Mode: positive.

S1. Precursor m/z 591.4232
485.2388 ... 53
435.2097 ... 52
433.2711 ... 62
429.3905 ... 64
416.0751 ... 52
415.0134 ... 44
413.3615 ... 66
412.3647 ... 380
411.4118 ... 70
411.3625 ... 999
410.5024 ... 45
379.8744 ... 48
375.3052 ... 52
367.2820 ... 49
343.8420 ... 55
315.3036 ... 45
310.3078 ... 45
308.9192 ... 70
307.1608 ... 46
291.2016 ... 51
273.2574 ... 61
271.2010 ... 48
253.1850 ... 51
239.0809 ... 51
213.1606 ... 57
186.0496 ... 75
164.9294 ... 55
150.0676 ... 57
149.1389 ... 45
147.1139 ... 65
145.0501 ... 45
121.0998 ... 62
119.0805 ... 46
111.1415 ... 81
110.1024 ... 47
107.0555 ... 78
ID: Ion formula probably C35H59O7+. Retention 8.4 min.
Assigned peaks: m/z 145.0501 C6H9O4+; m/z 273.2574 C20H33+; m/z 315.3036 C23H39+; m/z 367.2820 C22H39O4+; m/z 411.3625 C29H47O+; m/z 413.3615 C25H49O4+

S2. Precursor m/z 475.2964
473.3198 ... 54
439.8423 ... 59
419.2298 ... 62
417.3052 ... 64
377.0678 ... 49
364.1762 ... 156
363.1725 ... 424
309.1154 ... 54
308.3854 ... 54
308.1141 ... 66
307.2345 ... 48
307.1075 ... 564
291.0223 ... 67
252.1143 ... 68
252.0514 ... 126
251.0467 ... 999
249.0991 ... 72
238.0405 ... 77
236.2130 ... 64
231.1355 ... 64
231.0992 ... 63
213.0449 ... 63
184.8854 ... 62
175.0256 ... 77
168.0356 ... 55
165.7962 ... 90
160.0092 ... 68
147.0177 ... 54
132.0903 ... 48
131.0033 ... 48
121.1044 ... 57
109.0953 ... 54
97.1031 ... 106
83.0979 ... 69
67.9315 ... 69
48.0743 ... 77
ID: Ion formula probably C28H44O4P+. Retention 8.6 min.
Chance of each structure for C28H43O4P [M+H]+: 19% bis(4-tert-butylphenyl) 2-ethylhexyl phosphate, CCCCC(CC)COP(=O)(Oc1ccc(C(C)(C)C)cc1)Oc1ccc(C(C)(C)C)cc1; 16% CC(C)(C)CC(C)(C)c1ccc(OP(=O)(O)Oc2ccc(C(C)(C)CC(C)(C)C)cc2)cc1; 5% bis(2,4-ditert-butylphenyl) hydrogen phosphate, CC(C)(C)c1ccc(OP(=O)(O)Oc2ccc(C(C)(C)C)cc2C(C)(C)C)c(C(C)(C)C)c1; 60% something else
Assigned peaks: m/z 251.0467 C12H12O4P+; m/z 307.1075 C16H20O4P+; m/z 363.1725 C20H28O4P+

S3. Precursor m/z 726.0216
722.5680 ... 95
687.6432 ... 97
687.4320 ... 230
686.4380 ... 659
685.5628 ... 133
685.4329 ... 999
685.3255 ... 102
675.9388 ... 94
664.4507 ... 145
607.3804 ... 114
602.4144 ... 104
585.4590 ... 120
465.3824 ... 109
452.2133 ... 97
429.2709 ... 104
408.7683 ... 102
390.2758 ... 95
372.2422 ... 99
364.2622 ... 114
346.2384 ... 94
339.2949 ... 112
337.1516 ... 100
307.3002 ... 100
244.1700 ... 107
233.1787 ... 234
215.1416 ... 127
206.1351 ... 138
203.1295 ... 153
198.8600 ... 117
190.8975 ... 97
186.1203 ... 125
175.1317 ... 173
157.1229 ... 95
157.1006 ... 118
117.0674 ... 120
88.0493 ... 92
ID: Low-mass fragments fit 157.1229 C9H17O2+, 157.1006 C12H13+. No confident formula. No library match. Retention 9.5 min.

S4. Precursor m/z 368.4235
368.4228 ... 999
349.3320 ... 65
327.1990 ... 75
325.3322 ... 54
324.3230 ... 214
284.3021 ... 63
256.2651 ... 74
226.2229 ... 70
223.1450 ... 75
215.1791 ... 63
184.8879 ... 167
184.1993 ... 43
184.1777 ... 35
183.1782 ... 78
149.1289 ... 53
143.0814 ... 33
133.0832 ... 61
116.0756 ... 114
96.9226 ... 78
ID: Ion formula probably C25H54N+. A better scan would help confirm this. Retention 10.5 min.

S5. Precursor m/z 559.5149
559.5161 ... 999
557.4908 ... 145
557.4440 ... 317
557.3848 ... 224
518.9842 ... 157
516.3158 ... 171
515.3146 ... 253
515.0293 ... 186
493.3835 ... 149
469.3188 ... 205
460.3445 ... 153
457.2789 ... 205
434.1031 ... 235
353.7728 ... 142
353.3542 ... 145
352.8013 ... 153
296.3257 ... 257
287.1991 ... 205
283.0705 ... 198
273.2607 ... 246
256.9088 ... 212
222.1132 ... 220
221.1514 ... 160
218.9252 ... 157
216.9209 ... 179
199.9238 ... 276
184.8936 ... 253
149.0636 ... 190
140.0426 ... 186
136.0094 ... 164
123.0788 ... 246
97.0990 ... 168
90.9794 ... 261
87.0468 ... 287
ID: Ion formula probably C34H68N2NaO2+. This ion alone may not settle the call. Much of the strong signal is not assigned to this ion. Retention 10.6 min.

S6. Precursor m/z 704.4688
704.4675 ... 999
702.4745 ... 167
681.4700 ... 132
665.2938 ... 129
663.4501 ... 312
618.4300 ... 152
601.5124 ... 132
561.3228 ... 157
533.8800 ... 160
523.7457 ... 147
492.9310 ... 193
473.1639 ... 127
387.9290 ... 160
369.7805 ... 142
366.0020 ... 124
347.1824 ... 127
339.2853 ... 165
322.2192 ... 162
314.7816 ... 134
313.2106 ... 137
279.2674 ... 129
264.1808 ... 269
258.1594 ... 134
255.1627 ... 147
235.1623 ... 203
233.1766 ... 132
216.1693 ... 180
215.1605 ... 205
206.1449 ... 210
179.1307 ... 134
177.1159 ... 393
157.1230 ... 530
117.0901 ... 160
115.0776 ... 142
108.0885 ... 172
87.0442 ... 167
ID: Low-mass fragments fit 157.1230 C9H17O2+, 87.0442 C4H7O2+. No confident formula. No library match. Retention 10.7 min.

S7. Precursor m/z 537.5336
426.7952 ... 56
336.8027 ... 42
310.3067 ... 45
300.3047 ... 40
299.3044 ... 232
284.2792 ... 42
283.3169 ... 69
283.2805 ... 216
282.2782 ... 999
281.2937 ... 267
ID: Ion C34H69N2O2+, likely [M+H]+ of C34H68N2O2; structure open. A better scan would help confirm this. Retention 10.7 min.
Chance of each structure for C34H68N2O2 [M+H]+: 28% N-[2-(hexadecanoylamino)ethyl]hexadecanamide, CCCCCCCCCCCCCCCC(=O)NCCNC(=O)CCCCCCCCCCCCCCC; 5% 2-hexyl-N-[2-(2-hexyldecanoylamino)ethyl]decanamide, CCCCCCCCC(CCCCCC)C(=O)NCCNC(=O)C(CCCCCC)CCCCCCCC; 67% something else
Assigned peaks: m/z 281.2937 C18H37N2+; m/z 282.2782 C18H36NO+; m/z 299.3044 C18H39N2O+

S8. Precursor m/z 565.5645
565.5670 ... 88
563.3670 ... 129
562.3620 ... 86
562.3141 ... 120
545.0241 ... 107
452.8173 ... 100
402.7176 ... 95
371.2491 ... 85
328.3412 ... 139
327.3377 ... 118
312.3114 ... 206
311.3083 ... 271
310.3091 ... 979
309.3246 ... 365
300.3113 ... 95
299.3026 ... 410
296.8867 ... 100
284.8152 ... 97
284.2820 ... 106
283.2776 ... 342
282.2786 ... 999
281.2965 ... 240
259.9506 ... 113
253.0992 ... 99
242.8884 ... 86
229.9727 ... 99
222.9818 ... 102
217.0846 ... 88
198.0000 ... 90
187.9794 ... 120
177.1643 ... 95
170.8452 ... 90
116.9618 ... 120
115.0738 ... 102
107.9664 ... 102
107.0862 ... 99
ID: Ion C36H73N2O2+, likely [M+H]+ of C36H72N2O2; structure open. Retention 10.8 min.
Chance of each structure for C36H72N2O2 [M+H]+: 29% N-[2-(hexadecanoylamino)ethyl]octadecanamide, CCCCCCCCCCCCCCCCCC(=O)NCCNC(=O)CCCCCCCCCCCCCCC; 6% N-[4-(hexadecanoylamino)butyl]hexadecanamide, CCCCCCCCCCCCCCCC(=O)NCCCCNC(=O)CCCCCCCCCCCCCCC; 65% something else
Assigned peaks: m/z 107.0862 C8H11+; m/z 177.1643 C13H21+; m/z 281.2965 C18H37N2+; m/z 282.2786 C18H36NO+; m/z 309.3246 C20H41N2+; m/z 310.3091 C20H40NO+; m/z 327.3377 C20H43N2O+; m/z 565.5670 C36H73N2O2+ precursor

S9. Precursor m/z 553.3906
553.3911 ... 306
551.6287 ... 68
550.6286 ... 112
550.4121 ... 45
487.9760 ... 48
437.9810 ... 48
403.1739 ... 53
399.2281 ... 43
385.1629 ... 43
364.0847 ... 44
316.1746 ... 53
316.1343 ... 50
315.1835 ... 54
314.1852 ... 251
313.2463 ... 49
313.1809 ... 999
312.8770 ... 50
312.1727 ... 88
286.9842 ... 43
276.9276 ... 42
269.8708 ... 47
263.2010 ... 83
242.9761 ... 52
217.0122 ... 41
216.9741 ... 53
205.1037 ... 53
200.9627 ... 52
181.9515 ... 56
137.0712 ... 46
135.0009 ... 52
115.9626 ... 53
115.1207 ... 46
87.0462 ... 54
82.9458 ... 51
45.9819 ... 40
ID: Ion formula probably C30H58NaO5S+. A better scan would help confirm this. Retention 11.0 min.
Chance of each structure for C30H58O5S [M+Na]+: 24% Didodecyl 3,3'-sulphinylbispropionate, CCCCCCCCCCCCOC(=O)CC[S+]([O-])CCC(=O)OCCCCCCCCCCCC; 76% something else
Assigned peaks: m/z 205.1037 C13H17S+; m/z 263.2010 C17H27O2+; m/z 313.1809 C15H30NaO3S+; m/z 553.3911 C30H58NaO5S+ precursor

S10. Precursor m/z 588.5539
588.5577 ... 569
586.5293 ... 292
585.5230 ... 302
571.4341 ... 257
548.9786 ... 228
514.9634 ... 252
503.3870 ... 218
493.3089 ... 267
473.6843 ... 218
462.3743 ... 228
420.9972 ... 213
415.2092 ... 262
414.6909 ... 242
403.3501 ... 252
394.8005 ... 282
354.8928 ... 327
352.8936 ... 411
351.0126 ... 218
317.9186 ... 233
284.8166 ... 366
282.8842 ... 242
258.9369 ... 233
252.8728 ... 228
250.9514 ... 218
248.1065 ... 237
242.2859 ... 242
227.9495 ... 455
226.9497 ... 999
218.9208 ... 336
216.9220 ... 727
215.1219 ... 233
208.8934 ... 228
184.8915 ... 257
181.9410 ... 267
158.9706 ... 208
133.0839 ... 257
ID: Likely inorganic or metal-containing ion. Retention 12.2 min.

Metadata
Organism: Mus musculus
MS platform: maXis
Sample metadata: extract: ethanol-water (9:1); genotype: specific pathogen free; method: extraction ethanol-water (9:1); C18 positive ESI; health: healthy; sex: female
Title: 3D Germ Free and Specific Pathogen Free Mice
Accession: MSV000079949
